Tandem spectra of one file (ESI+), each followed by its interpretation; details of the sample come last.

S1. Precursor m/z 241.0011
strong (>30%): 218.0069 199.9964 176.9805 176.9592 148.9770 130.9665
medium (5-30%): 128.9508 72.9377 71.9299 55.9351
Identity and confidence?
Likely inorganic or metal-containing ion. Estimated probability 0.80. Elutes at 22.4 min.

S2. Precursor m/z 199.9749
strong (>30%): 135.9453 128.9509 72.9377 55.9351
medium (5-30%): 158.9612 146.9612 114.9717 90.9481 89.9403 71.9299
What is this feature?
Likely inorganic or metal-containing ion. Estimated probability 0.80. Elutes at 22.4 min.

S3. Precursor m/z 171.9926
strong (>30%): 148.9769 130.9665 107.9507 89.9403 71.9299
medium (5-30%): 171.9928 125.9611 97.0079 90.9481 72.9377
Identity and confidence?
Likely inorganic or metal-containing ion. Estimated probability 0.80. Elutes at 22.4 min.

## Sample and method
Organism: Arabidopsis thaliana
Instrument: Q Exactive
Run details: time: 0 h after wounding; material: leaves; treatment: wounding; extract: methanol-water (1:1); setting: far-red enriched light; genotype: wild type (Col); method: C18 reverse phase, positive ESI, Q Exactive
Project: Athaliana WT mutant 0-6h positive mode
MassIVE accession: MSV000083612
